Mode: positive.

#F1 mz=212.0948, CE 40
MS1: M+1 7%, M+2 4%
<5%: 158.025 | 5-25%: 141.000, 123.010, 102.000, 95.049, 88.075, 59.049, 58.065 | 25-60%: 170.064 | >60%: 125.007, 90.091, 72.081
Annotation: Likely formula C7H17NO4S ([M+H]+, ion C7H18NO4S+). (p = 0.74). tR 853 s.
Candidates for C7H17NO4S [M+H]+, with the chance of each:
C[N+](C)(CCO)CCCS(=O)(=O)[O-] 34%
CCN(CCO)CCCS(=O)(=O)O (in silico) 4%
not listed 62%
Fragment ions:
58.065 C3H8N+
59.049 C3H7O+
72.081 C4H10N+
88.075 C4H10NO+
90.091 C4H12NO+
95.049 C6H7O+
102.000 C3H4NOS+
123.010 C3H7O3S+

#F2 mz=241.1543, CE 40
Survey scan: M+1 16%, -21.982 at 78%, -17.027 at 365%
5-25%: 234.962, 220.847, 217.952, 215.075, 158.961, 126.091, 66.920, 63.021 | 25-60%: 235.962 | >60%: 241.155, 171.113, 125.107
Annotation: Best ion formula, uncertain: C12H21N2O3+. (p = 0.64). tR 853 s.
Fragment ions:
125.107 C7H13N2+
126.091 C7H12NO+
171.113 C8H15N2O2+
241.155 precursor

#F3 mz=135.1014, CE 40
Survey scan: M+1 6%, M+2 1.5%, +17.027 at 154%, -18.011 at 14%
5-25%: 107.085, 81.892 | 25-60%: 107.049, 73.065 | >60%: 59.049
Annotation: Likely formula C6H14O3 ([M+H]+, ion C6H15O3+). (p = 0.78). tR 854 s.
Candidates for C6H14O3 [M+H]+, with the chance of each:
1,2,6-Hexanetriol, OCCCCC(O)CO 37%
Diglyme, COCCOCCOC 27%
1-(1-hydroxypropan-2-yloxy)propan-1-ol, CCC(O)OC(C)CO 4%
not listed 32%
Fragment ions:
59.049 C3H7O+
73.065 C4H9O+

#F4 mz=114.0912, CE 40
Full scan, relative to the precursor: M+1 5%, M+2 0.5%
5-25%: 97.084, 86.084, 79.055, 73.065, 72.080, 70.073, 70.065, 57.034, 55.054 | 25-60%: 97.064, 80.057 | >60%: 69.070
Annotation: Likely formula C6H11NO ([M+H]+, ion C6H12NO+). (p = 0.86). tR 854 s.
Fragment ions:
55.054 C4H7+
57.034 C3H5O+
69.070 C5H9+
70.065 C4H8N+
72.080 C4H10N+
73.065 C4H9O+
79.055 C6H7+
97.064 C6H9O+

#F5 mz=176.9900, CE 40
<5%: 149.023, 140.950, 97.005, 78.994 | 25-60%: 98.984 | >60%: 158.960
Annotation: Likely inorganic or metal-containing ion. (p = 0.80) The spectrum may be mixed. tR 854 s.

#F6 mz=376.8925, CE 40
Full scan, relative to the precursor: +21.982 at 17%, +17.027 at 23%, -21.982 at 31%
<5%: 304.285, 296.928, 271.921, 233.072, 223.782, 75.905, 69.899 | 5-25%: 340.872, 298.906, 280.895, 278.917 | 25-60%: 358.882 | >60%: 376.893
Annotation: Likely inorganic or metal-containing ion. (p = 0.80). tR 854 s.

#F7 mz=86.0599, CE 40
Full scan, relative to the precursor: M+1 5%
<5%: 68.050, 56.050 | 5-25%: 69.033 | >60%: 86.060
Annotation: Likely formula C4H7NO ([M+H]+, ion C4H8NO+). (p = 0.87). tR 855 s.
Candidates, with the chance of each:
2-Pyrrolidinone, OC1=NCCC1 as [M+H]+ 15%
gamma-Aminobutyric acid, NCCCC(=O)O as [M+H-H2O]+ 7%
not listed 78%
Fragment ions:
56.050 C3H6N+
68.050 C4H6N+
69.033 C4H5O+
86.060 precursor

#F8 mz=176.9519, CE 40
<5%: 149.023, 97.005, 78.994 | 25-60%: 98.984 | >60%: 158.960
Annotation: Likely inorganic or metal-containing ion. (p = 0.80) The spectrum may be mixed. tR 855 s.

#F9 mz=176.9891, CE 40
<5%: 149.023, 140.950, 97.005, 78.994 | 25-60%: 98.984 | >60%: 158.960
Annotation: Likely inorganic or metal-containing ion. (p = 0.80) The spectrum may be mixed. tR 855 s.

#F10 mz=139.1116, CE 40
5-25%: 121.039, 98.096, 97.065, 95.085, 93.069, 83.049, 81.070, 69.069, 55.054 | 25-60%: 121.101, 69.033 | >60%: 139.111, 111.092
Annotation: Ion formula C9H15O+; adduct and structure open. (p = 1.00) The spectrum may be mixed. tR 855 s.
Candidates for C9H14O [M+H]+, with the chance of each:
Isophorone, CC1=CC(=O)CC(C)(C)C1 29%
3,4,5-trimethylcyclohex-2-en-1-one, CC1=CC(=O)CC(C)C1C 8%
3,6-dimethylcyclohept-2-en-1-one, CC1=CC(=O)CC(C)CC1 4%
5-ethyl-3-methylcyclohex-2-en-1-one, CCC1CC(=O)C=C(C)C1 4%
not listed 55%
Fragment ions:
55.054 C4H7+
69.033 C4H5O+
69.069 C5H9+
81.070 C6H9+
83.049 C5H7O+
93.069 C7H9+
95.085 C7H11+
97.065 C6H9O+
121.101 C9H13+
139.111 precursor

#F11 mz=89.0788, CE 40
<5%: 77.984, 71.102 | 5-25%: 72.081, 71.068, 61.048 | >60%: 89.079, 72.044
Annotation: Formula: undetermined. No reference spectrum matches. The spectrum may be mixed. tR 855 s.

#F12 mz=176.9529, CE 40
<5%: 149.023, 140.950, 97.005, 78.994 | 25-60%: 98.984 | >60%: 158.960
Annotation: Likely inorganic or metal-containing ion. (p = 0.80) The spectrum may be mixed. tR 856 s.

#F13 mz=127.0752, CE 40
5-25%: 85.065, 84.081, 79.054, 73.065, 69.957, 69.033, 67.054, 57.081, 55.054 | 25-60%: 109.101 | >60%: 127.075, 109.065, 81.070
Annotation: Losses from the precursor: H2O to 109.065, CH2O2 to 81.070. Fragments with one fitting formula: 109.065 C7H9O+, 85.065 C5H9O+, 81.070 C6H9+, 79.054 C6H7+, 73.065 C4H9O+, 69.033 C4H5O+, 67.054 C5H7+, 55.054 C4H7+. Formula: undetermined. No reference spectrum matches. The spectrum may be mixed. tR 856 s.

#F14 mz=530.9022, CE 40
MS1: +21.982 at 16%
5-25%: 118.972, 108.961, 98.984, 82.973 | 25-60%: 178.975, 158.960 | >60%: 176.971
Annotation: Likely inorganic or metal-containing ion. (p = 0.80). tR 856 s.

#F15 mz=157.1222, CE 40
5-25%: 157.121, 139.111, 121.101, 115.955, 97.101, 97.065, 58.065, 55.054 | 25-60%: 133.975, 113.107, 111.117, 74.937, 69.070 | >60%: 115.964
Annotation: Fragments with one fitting formula: 139.111 C9H15O+, 113.107 C6H13N2+, 111.117 C8H15+, 97.101 C7H13+, 97.065 C6H9O+, 69.070 C5H9+, 55.054 C4H7+. Formula: undetermined. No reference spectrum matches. The spectrum may be mixed. tR 856 s.

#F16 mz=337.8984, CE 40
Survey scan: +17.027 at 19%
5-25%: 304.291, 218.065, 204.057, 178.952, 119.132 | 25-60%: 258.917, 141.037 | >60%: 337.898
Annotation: Likely inorganic or metal-containing ion. A better scan would help confirm this. (p = 0.78). tR 856 s.

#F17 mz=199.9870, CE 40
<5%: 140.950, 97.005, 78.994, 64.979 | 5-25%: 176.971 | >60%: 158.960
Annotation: Best ion formula, uncertain: C3H8NO5P2+. (p = 0.68). tR 856 s.
Fragment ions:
158.960 CH5O5P2+

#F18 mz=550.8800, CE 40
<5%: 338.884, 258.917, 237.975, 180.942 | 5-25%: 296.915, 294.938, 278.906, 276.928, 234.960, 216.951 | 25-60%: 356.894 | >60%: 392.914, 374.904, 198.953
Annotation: Likely inorganic or metal-containing ion. (p = 0.80) The spectrum may be mixed. tR 856 s.

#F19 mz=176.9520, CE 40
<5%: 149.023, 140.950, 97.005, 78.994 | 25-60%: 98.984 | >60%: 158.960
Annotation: Likely inorganic or metal-containing ion. (p = 0.80) The spectrum may be mixed. tR 857 s.

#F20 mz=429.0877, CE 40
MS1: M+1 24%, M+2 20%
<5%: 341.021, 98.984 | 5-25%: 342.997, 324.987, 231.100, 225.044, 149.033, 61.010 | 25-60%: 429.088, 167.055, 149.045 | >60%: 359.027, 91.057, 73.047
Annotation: Likely siloxane background ion. (p = 0.95). tR 857 s.

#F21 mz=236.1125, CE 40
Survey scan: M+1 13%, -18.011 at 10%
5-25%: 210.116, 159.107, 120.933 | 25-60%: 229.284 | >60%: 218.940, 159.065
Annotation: Tentatively triacetin, CC(=O)OCC(COC(C)=O)OC(C)=O (C9H14O6, [M+NH4]+). Some main peaks are unassigned, so the spectrum may be mixed. tR 857 s.

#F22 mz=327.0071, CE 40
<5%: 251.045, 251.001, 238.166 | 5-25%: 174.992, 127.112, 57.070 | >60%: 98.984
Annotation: Best ion formula, uncertain: C9H19Cl3O4P+. (p = 0.88). tR 857 s.
Candidates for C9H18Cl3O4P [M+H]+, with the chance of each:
Tris(1-chloro-2-propyl)phosphate, CC(CCl)OP(=O)(OC(C)CCl)OC(C)CCl 30%
Tris(2-chloropropyl) phosphate, CC(Cl)COP(=O)(OCC(C)Cl)OCC(C)Cl 4%
not listed 66%
Fragment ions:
57.070 C4H9+
127.112 C8H15O+

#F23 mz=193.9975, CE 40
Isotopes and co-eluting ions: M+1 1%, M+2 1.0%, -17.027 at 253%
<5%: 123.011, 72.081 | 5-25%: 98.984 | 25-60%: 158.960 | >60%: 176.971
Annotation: [M+NH4]+ of CH6O6P2, probably Medronic acid, O=P(O)(O)CP(=O)(O)O. Class: Organic phosphonic acids and derivatives. (p = 0.80). tR 857 s.
Candidates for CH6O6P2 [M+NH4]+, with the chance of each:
Medronic acid, O=P(O)(O)CP(=O)(O)O 80%
not listed 20%
Fragment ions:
158.960 CH5O5P2+
176.971 CH7O6P2+

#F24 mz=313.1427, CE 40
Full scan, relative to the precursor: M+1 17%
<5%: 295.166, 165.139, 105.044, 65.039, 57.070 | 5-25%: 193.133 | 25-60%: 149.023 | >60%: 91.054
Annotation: Likely Benzyl butyl phthalate, CCCCOC(=O)c1ccccc1C(=O)OCc1ccccc1 or a close isomer (C19H20O4, [M+H]+). Class: Benzene and substituted derivatives. (p = 0.86). tR 857 s.
Candidates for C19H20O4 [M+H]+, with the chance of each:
Benzyl butyl phthalate, CCCCOC(=O)c1ccccc1C(=O)OCc1ccccc1 86%
not listed 14%
Fragment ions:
91.054 C7H7+
149.023 C8H5O3+

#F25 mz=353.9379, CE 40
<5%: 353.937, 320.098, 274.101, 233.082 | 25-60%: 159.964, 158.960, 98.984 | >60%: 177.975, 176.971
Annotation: Likely inorganic or metal-containing ion. (p = 0.80). tR 857 s.

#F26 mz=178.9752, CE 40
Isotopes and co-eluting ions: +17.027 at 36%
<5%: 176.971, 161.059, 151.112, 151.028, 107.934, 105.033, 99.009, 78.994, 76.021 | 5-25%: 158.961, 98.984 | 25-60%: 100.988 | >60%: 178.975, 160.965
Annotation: Likely inorganic or metal-containing ion. (p = 0.80). tR 857 s.

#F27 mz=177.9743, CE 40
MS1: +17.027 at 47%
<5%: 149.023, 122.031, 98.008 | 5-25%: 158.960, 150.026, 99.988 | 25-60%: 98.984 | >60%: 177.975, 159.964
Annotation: Ion formula CH7O6P2+; adduct and structure open. What was isolated is the M+1 isotope of that ion. tR 857 s.

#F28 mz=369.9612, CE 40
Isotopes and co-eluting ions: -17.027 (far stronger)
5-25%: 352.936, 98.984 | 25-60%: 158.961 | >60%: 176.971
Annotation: Likely inorganic or metal-containing ion. (p = 0.80). tR 858 s.

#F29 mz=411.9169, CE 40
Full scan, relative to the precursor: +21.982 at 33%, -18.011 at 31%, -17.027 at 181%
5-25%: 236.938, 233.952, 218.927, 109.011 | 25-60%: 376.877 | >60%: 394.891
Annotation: Likely inorganic or metal-containing ion. (p = 0.80). tR 858 s.

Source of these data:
Mass spectrometer: Thermo Q Exactive HF-X Orbitrap
Sample: run type: pooled QC; method: data-dependent MS/MS, positive mode; material: Brain; chromatography: HILIC; SeQuant ZIC- pHILIC (150 x 2.1mm,5um)
Study: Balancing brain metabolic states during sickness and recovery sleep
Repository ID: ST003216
